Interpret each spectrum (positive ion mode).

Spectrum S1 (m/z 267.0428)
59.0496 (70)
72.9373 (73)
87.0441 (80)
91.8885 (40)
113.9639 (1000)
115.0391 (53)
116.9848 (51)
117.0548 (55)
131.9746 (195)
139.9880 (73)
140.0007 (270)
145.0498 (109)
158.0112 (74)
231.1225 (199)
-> Fragments with one fitting formula: 115.0391 C5H7O3+, 87.0441 C4H7O2+, 59.0496 C3H7O+. Eluted at 145 s.

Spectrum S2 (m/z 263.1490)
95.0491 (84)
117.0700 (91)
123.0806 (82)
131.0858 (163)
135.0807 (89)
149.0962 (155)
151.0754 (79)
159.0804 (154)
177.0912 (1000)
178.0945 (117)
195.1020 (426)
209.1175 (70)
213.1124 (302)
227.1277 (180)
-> Ion C12H23O6+, likely [M+H]+ of C12H22O6; structure open. Eluted at 145 s.
Fragment ions: 95.0491 C6H7O+ | 117.0700 C9H9+ | 123.0806 C8H11O+ | 131.0858 C10H11+ | 135.0807 C9H11O+ | 149.0962 C10H13O+ | 151.0754 C9H11O2+ | 159.0804 C11H11O+ | 177.0912 C11H13O2+ (loss of CH10O4) | 195.1020 C11H15O3+ (loss of CH8O3) | 209.1175 C12H17O3+ (loss of 3 H2O) | 213.1124 C11H17O4+ (loss of CH6O2) | 227.1277 C12H19O4+ (loss of 2 H2O)

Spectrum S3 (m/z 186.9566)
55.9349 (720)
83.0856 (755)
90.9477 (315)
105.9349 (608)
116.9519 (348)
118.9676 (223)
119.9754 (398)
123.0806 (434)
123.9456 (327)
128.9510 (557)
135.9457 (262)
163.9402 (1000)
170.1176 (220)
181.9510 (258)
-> Likely inorganic or metal-containing ion. Eluted at 147 s.

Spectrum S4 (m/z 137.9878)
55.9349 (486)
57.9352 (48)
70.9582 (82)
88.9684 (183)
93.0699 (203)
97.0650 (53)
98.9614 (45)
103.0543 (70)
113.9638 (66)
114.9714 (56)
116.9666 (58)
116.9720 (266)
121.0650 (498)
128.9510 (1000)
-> Likely inorganic or metal-containing ion. Eluted at 148 s.

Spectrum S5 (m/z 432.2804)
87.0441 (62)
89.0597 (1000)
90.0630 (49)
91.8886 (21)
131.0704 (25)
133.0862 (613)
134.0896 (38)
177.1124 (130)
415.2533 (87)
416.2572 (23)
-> Likely Nonaethylene glycol, OCCOCCOCCOCCOCCOCCOCCOCCOCCO (C18H38O10, [M+NH4]+). Eluted at 148 s.
Fragment ions: 87.0441 C4H7O2+ | 89.0597 C4H9O2+ (*CCOCCO) | 133.0862 C6H13O3+ (*CCOCCOCCO) | 177.1124 C8H17O4+ (*CCOCCOCCOCCO) | 415.2533 C18H39O10+ (loss of NH3)
Structure candidates for C18H38O10 [M+NH4]+, most likely first: 0.88 Nonaethylene glycol, OCCOCCOCCOCCOCCOCCOCCOCCOCCO | 0.12 something else

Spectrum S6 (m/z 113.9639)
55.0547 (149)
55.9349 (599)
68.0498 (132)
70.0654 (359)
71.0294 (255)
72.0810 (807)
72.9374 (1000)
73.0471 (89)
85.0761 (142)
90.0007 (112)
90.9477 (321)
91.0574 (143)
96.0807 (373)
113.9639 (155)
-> Reads as iron adduct ion (FeC2H4NO+). This scan alone may not settle the call. Eluted at 149 s.

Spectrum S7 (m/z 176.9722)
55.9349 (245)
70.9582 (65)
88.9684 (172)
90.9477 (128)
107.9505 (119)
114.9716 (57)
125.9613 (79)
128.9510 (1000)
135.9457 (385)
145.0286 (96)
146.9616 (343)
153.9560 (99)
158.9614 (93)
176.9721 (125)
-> Likely inorganic or metal-containing ion. Eluted at 151 s.

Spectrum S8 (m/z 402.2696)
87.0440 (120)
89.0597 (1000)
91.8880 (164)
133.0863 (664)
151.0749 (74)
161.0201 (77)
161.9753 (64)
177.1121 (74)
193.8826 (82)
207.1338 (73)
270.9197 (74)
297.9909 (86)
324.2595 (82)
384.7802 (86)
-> Likely COCCOCCOCCOCCOCCOCCOCCOCCO (C17H36O9, [M+NH4]+). This scan alone may not settle the call. Eluted at 152 s.
Fragment ions: 87.0440 C4H7O2+ | 89.0597 C4H9O2+ | 133.0863 C6H13O3+ | 151.0749 C9H11O2+ | 177.1121 C8H17O4+
Structure candidates for C17H36O9 [M+NH4]+, most likely first: 0.72 COCCOCCOCCOCCOCCOCCOCCOCCO | 0.28 something else

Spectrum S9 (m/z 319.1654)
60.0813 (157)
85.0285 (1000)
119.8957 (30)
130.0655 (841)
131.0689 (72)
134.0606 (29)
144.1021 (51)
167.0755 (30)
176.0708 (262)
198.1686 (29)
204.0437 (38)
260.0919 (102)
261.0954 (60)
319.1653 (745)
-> Likely C[N+](C)(C)CC(CC(=O)[O-])OC(=O)Cc1c[nH]c2ccccc12 (C17H22N2O4, [M+H]+). Eluted at 153 s.
Fragment ions: 60.0813 C3H10N+ protonated trimethylamine | 85.0285 C4H5O2+ acylcarnitine marker | 130.0655 C9H8N+ indolylmethyl (quinolinium) | 144.1021 C7H14NO2+ (*C(CC(=O)[O-])C[N+](C)(C)C) | 176.0708 C10H10NO2+ (*OC(=O)Cc1c[nH]c2ccccc12) | 260.0919 C14H14NO4+ (loss of C3H9N) | 319.1653 C17H23N2O4+ (precursor)
Structure candidates for C17H22N2O4 [M+H]+, most likely first: 0.71 C[N+](C)(C)CC(CC(=O)[O-])OC(=O)Cc1c[nH]c2ccccc12 | 0.29 something else

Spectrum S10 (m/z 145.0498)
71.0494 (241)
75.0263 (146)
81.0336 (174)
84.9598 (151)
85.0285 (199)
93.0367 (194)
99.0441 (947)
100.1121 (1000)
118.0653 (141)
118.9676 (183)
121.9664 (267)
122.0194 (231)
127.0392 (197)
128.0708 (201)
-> Ion formula C6H9O4+; adduct and structure open. Some main peaks are unassigned, so the spectrum may be mixed. Eluted at 155 s.

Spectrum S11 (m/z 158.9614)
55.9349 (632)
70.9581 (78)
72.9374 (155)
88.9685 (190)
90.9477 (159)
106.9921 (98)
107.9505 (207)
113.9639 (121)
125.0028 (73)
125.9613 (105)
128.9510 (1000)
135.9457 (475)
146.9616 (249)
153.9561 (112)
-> Likely inorganic or metal-containing ion. Eluted at 160 s.

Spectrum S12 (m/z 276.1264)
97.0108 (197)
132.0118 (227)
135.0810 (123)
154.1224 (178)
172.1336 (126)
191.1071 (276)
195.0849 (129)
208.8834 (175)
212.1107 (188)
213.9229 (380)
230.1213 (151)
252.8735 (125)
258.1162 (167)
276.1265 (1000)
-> Ion formula C12H22NO4S+; adduct and structure open. This scan alone may not settle the call. Eluted at 160 s.
Fragment ions: 97.0108 C5H5S+ | 132.0118 C4H6NO2S+ | 135.0810 C9H11O+ | 154.1224 C9H16NO+ | 172.1336 C9H18NO2+ | 191.1071 C12H15O2+ (loss of H7NO2S) | 195.0849 C11H15OS+ (loss of CH7NO3) | 212.1107 C11H18NOS+ (loss of CH2O2 + H2O) | 230.1213 C11H20NO2S+ (loss of CH2O2) | 258.1162 C12H20NO3S+ (loss of H2O) | 276.1265 C12H22NO4S+ (precursor)

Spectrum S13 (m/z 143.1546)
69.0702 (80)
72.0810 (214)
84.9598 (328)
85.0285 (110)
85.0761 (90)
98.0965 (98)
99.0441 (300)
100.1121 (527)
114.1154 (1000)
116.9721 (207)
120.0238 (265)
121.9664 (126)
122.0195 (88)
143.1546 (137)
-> Ion C8H19N2+, likely [M+H]+ of C8H18N2; structure open. Eluted at 161 s.
Fragment ions: 69.0702 C5H9+ (loss of C3H10N2) | 72.0810 C4H10N+ (loss of C4H9N) | 85.0761 C4H9N2+ (loss of C4H10) | 98.0965 C6H12N+ (loss of C2H7N) | 100.1121 C6H14N+ (loss of C2H5N) | 143.1546 C8H19N2+ (precursor)

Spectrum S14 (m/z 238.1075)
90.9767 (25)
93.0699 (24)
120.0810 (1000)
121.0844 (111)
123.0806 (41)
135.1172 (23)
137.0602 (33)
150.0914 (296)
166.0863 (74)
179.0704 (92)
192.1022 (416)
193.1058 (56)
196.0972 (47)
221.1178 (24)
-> Ion C12H16NO4+, likely [M+H]+ of C12H15NO4; structure open. Eluted at 166 s.
Fragment ions: 120.0810 C8H10N+ | 123.0806 C8H11O+ | 150.0914 C9H12NO+ (loss of C3H4O3) | 166.0863 C9H12NO2+ (loss of C3H4O2) | 179.0704 C10H11O3+ (loss of C2H5NO) | 192.1022 C11H14NO2+ (loss of CH2O2) | 196.0972 C10H14NO3+ (loss of C2H2O)
Structure candidates for C12H15NO4 [M+H]+, most likely first: 0.21 N-lactoyl-phenylalanine, CC(O)C(=O)NC(Cc1ccccc1)C(=O)O | 0.79 something else

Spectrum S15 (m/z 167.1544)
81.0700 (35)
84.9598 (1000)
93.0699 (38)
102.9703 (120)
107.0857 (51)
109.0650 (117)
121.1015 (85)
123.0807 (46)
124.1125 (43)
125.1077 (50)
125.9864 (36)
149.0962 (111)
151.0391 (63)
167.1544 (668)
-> Ion formula probably C10H19N2+. This spectrum alone may not be enough to confirm it. Some main peaks are unassigned, so the spectrum may be mixed. Eluted at 168 s.

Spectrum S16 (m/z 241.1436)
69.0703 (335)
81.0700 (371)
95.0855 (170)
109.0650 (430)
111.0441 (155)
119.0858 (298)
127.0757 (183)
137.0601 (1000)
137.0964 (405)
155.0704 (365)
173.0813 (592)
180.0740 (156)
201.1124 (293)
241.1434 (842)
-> Ion C13H21O4+, likely [M+H]+ of C13H20O4; structure open. Eluted at 169 s.
Fragment ions: 69.0703 C5H9+ | 81.0700 C6H9+ | 95.0855 C7H11+ | 109.0650 C7H9O+ | 111.0441 C6H7O2+ | 119.0858 C9H11+ | 127.0757 C7H11O2+ | 137.0601 C8H9O2+ | 137.0964 C9H13O+ | 155.0704 C8H11O3+ (loss of C5H10O) | 173.0813 C8H13O4+ (loss of C5H8) | 201.1124 C10H17O4+ (loss of C3H4) | 241.1434 C13H21O4+ (precursor)

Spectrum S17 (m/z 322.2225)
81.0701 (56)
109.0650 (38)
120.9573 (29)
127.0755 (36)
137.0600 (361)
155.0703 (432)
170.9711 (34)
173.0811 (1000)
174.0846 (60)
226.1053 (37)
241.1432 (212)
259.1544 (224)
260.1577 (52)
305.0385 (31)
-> Ion C15H32NO6+, likely [M+NH4]+ of C15H28O6; structure open. Eluted at 170 s.
Fragment ions: 81.0701 C6H9+ | 137.0600 C8H9O2+ | 155.0703 C8H11O3+ | 173.0811 C8H13O4+ | 241.1432 C13H21O4+ (loss of C2H11NO2) | 259.1544 C13H23O5+ (loss of C2H9NO)

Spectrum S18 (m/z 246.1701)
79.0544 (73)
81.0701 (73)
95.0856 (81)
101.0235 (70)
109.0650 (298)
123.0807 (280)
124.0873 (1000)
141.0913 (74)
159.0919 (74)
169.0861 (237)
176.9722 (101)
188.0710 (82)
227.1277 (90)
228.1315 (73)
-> Ion C12H24NO4+, likely [M+NH4]+ of C12H20O4; structure open. Eluted at 171 s.

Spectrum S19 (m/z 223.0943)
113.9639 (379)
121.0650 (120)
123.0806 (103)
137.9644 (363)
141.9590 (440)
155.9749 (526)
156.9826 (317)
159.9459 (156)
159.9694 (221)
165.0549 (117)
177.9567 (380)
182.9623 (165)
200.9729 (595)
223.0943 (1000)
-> Likely inorganic or metal-containing ion. Eluted at 172 s.

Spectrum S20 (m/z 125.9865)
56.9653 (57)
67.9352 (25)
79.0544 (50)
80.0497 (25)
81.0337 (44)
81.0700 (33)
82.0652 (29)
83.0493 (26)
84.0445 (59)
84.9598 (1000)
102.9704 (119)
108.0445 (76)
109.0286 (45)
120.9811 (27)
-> Reads as calcium adduct ion (CaC3H4NO2+). Eluted at 174 s.

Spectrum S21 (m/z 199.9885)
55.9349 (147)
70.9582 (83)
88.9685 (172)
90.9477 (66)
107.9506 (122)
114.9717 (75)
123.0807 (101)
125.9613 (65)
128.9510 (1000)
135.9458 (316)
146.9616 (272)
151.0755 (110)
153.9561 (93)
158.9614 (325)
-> Likely inorganic or metal-containing ion. Eluted at 175 s.

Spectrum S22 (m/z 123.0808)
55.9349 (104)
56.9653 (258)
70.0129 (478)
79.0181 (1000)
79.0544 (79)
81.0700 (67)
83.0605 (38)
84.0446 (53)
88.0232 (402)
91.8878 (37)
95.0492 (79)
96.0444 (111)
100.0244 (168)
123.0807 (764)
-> Ion C8H11O+, likely [M+H]+ of C8H10O; structure open. Eluted at 176 s.

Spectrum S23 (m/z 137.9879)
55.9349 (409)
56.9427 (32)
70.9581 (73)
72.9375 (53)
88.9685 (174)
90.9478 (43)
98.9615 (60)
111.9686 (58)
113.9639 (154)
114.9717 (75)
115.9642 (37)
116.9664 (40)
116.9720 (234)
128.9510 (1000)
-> Likely inorganic or metal-containing ion. Eluted at 176 s.

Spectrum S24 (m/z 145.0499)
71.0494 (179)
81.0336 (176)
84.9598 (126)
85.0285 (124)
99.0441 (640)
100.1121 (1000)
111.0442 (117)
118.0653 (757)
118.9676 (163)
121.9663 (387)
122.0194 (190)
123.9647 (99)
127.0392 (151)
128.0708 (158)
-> Ion formula C6H9O4+; adduct and structure open. Some main peaks are unassigned, so the spectrum may be mixed. Eluted at 177 s.

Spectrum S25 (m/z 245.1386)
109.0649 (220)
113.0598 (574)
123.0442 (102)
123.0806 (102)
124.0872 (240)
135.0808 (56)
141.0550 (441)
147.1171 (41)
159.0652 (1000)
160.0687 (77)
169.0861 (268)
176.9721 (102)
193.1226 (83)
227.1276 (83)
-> Ion formula probably C12H21O5+. Eluted at 178 s.
Fragment ions: 109.0649 C7H9O+ | 113.0598 C6H9O2+ | 123.0442 C7H7O2+ | 123.0806 C8H11O+ | 135.0808 C9H11O+ | 141.0550 C7H9O3+ | 147.1171 C11H15+ (loss of CH6O5) | 159.0652 C7H11O4+ (loss of C5H10O) | 169.0861 C9H13O3+ (loss of C3H8O2) | 227.1276 C12H19O4+ (loss of H2O)

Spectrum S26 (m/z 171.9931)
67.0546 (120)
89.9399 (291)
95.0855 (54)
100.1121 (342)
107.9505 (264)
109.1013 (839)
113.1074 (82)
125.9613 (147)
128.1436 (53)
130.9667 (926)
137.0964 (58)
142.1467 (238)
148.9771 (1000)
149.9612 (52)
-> Likely inorganic or metal-containing ion. Eluted at 178 s.

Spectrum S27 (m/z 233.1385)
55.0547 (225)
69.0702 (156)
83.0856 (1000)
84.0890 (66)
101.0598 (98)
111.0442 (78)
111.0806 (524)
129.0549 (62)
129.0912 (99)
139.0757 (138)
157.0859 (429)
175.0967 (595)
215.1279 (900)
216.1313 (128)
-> [M+H]+ of C11H20O5; a weak lead is 8-(3-hydroxypropoxy)-8-oxooctanoic acid, O=C(O)CCCCCCC(=O)OCCCO or something close to it. Eluted at 179 s.
Fragment ions: 55.0547 C4H7+ | 69.0702 C5H9+ | 83.0856 C6H11+ | 101.0598 C5H9O2+ | 111.0442 C6H7O2+ | 111.0806 C7H11O+ | 129.0549 C6H9O3+ | 129.0912 C7H13O2+ | 139.0757 C8H11O2+ (loss of C3H10O3) | 157.0859 C8H13O3+ (loss of C3H8O2) | 175.0967 C8H15O4+ (loss of C3H6O) | 215.1279 C11H19O4+ (loss of H2O)
Structure candidates for C11H20O5 [M+H]+, most likely first: 0.38 8-(3-hydroxypropoxy)-8-oxooctanoic acid, O=C(O)CCCCCCC(=O)OCCCO | 0.04 CC(O)COC(=O)CCCCCCC(=O)O (in silico) | 0.58 something else

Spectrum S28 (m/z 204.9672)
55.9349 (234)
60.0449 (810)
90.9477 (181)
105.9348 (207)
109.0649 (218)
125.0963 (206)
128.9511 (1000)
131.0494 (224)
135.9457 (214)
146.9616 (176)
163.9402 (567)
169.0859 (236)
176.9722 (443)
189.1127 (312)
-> Likely inorganic or metal-containing ion. This scan alone may not settle the call. Eluted at 180 s.

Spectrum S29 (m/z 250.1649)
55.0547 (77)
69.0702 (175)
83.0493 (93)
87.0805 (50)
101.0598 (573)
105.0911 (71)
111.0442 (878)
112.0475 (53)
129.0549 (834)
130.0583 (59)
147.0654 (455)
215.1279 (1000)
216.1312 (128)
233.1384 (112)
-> Tentatively neopentyl glycol adipate, CC(C)(CO)COC(=O)CCCCC(=O)O (C11H20O5, [M+NH4]+). Eluted at 180 s.
Fragment ions: 55.0547 C4H7+ | 69.0702 C5H9+ | 83.0493 C5H7O+ | 87.0805 C5H11O+ | 101.0598 C5H9O2+ | 105.0911 C5H13O2+ | 111.0442 C6H7O2+ | 129.0549 C6H9O3+ | 147.0654 C6H11O4+ | 215.1279 C11H19O4+ (loss of H2O + NH3) | 233.1384 C11H21O5+ (loss of NH3)
Structure candidates for C11H20O5 [M+NH4]+, most likely first: 0.64 neopentyl glycol adipate, CC(C)(CO)COC(=O)CCCCC(=O)O | 0.04 6-(2-hydroxypentoxy)-6-oxohexanoic acid, CCCC(O)COC(=O)CCCCC(=O)O | 0.04 6-(3-hydroxypentoxy)-6-oxohexanoic acid, CCC(O)CCOC(=O)CCCCC(=O)O | 0.03 6-(5-hydroxypentoxy)-6-oxohexanoic acid, O=C(O)CCCCC(=O)OCCCCCO | 0.25 something else

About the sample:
Organism: Homo sapiens
MS platform: Q Exactive
Study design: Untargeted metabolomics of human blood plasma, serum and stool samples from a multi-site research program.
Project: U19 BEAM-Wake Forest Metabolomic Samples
